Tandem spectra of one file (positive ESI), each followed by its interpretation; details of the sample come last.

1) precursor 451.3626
- 83.086   0.15 = C6H11+
- 85.102   0.20 = C6H13+
- 87.044   0.31 = C4H7O2+
- 87.081   0.39 = C5H11O+
- 89.060   0.98
- 117.091   0.52 = C6H13O2+
- 127.148   0.67 = C9H19+
- 131.070   0.12 = C6H11O3+
- 131.107   0.11 = C7H15O2+
- 133.086   0.58
- 171.174   1.00 = C11H23O+
- 172.177   0.14
- 175.133   0.33 = C9H19O3+
- 191.128   0.20 = C9H19O4+
- 215.200   0.21 = C13H27O2+
- 259.226   0.73 = C15H31O3+
- 260.230   0.15
- 447.346   0.15
Result: C24H51O7+; most likely C24H50O7 as [M+H]+. No structure assigned. Estimated probability 0.77. Retention 5.3 min.

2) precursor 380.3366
- 81.070   0.12 = C6H9+
- 85.102   0.15 = C6H13+
- 89.060   1.00
- 93.070   0.08 = C7H9+
- 95.086   0.09 = C7H11+
- 97.102   0.07 = C7H13+
- 107.086   0.09 = C8H11+
- 109.101   0.10 = C8H13+
- 133.086   0.45
- 142.938   0.20
- 144.077   0.07
- 154.086   0.10
- 177.112   0.11
- 195.122   0.26 = C8H19O5+
- 339.157   0.36
- 340.161   0.09
- 363.311   0.32 = C20H43O5+
- 364.315   0.09
Result: Tentatively 3,6,9,12-Tetraoxatetracosan-1-ol, CCCCCCCCCCCCOCCOCCOCCOCCO or a related isomer (C20H42O5, [M+NH4]+). Estimated probability 0.57. Retention 5.3 min.
Structure candidates for C20H42O5 [M+NH4]+, most likely first: 3,6,9,12-Tetraoxatetracosan-1-ol, CCCCCCCCCCCCOCCOCCOCCOCCO 0.57; none of these 0.43

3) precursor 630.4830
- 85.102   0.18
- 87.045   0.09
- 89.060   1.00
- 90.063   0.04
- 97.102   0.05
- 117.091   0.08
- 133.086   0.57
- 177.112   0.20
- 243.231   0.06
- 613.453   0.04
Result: Fragments with one fitting formula: 117.091 C6H13O2+, 89.060 C4H9O2+, 87.045 C4H7O2+, 85.102 C6H13+. Often a marker: 89.060 (polyethylene glycol unit); isomers are possible. No confident formula. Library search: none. Retention 5.4 min.

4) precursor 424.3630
- 85.102   0.10 = C6H13+
- 87.044   0.13 = C4H7O2+
- 89.060   1.00
- 117.091   0.06 = C6H13O2+
- 127.148   0.07 = C9H19+
- 131.107   0.58 = C7H15O2+
- 133.086   0.18
- 147.101   0.14 = C7H15O3+
- 149.117   0.08 = C7H17O3+
- 171.174   0.07 = C11H23O+
- 198.991   0.06
- 215.200   0.43 = C13H27O2+
- 216.204   0.07
- 273.242   0.43
- 274.245   0.09
- 322.310   0.07 = C21H40NO+
- 407.336   0.37 = C22H47O6+
- 408.340   0.12
Result: [M+NH4]+ of C22H46O6; probably Laureth-5, CCCCCCCCCCCCOCCOCCOCCOCCOCCO or a near isomer. Estimated probability 0.71. Retention 5.4 min.

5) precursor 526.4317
- 83.086   0.07 = C6H11+
- 85.102   0.08 = C6H13+
- 87.045   0.13 = C4H7O2+
- 87.081   0.18 = C5H11O+
- 89.060   0.37
- 117.091   0.27 = C6H13O2+
- 127.148   0.37 = C9H19+
- 133.086   0.25
- 171.174   0.51 = C11H23O+
- 175.133   0.38 = C9H19O3+
- 191.127   0.12 = C9H19O4+
- 215.200   0.21 = C13H27O2+
- 227.200   0.26 = C14H27O2+
- 259.226   1.00 = C15H31O3+
- 260.230   0.18
- 277.237   0.06 = C15H33O4+
- 317.268   0.13
- 509.406   0.13 = C27H57O8+
Result: C27H60NO8+; most likely C27H56O8 as [M+NH4]+. No structure assigned. A better scan would help confirm this. Estimated probability 0.89. Retention 5.4 min.
Structure candidates for C27H56O8 [M+NH4]+, most likely first: CCCCCCCCCCCCCOCCOCCOCCOCCOCCOCCOCCO 0.15; CCCCCCCCCCCC(C)OCCOCCOCCOCCOCCOCCOCCO (in silico) 0.08; none of these 0.77

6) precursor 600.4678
- 87.045   0.06 = C4H7O2+
- 89.060   1.00 = C4H9O2+
- 90.063   0.05
- 133.086   0.72
- 134.089   0.05
- 177.112   0.22 = C8H17O4+
- 221.138   0.04 = C10H21O5+
- 415.253   0.21 = C18H39O10+
- 416.256   0.05
Result: [M+NH4]+ of C30H62O10; probably Polidocanol, CCCCCCCCCCCCOCCOCCOCCOCCOCCOCCOCCOCCOCCO or a near isomer. Estimated probability 0.72. Retention 5.5 min.
Structure candidates for C30H62O10 [M+NH4]+, most likely first: Polidocanol, CCCCCCCCCCCCOCCOCCOCCOCCOCCOCCOCCOCCOCCO 0.72; none of these 0.28

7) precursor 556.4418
- 85.102   0.07 = C6H13+
- 87.045   0.05 = C4H7O2+
- 89.060   1.00 = C4H9O2+
- 90.063   0.05
- 133.086   0.63
- 134.089   0.05
- 177.112   0.20 = C8H17O4+
- 371.227   0.19 = C16H35O9+
- 372.230   0.04
Result: [M+NH4]+ of C28H58O9; probably Octaethylene glycol monododecyl ether, CCCCCCCCCCCCOCCOCCOCCOCCOCCOCCOCCOCCO or a near isomer. Likely class: Organooxygen compounds. Estimated probability 0.73. Retention 5.5 min.
Structure candidates for C28H58O9 [M+NH4]+, most likely first: Octaethylene glycol monododecyl ether, CCCCCCCCCCCCOCCOCCOCCOCCOCCOCCOCCOCCO 0.73; none of these 0.27

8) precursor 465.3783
- 83.086   0.05 = C6H11+
- 85.102   0.17 = C6H13+
- 87.045   0.16 = C4H7O2+
- 89.060   1.00
- 90.063   0.06
- 103.039   0.06 = C4H7O3+
- 117.091   0.08 = C6H13O2+
- 127.148   0.06 = C9H19+
- 131.107   0.43 = C7H15O2+
- 132.110   0.05
- 133.086   0.24
- 147.101   0.10 = C7H15O3+
- 171.174   0.05 = C11H23O+
- 177.112   0.07
- 215.200   0.23 = C13H27O2+
- 273.242   0.24 = C16H33O3+
- 274.245   0.05
- 447.348   0.07
Result: Tentatively CCCCCCCOCCOCCOCCOCCOCCOCCOCCCCCC or a related isomer (C25H52O7, [M+H]+). Estimated probability 0.51. Retention 5.5 min.

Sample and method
Source given for the study: environmental samples
MS platform: Q Exactive
Run details: setting: roommates apartment; material: surface swab; extract: 50% ethanol swab
Study: MS Human Habitat Group 4
Keywords: Room, floor, furniture, environment
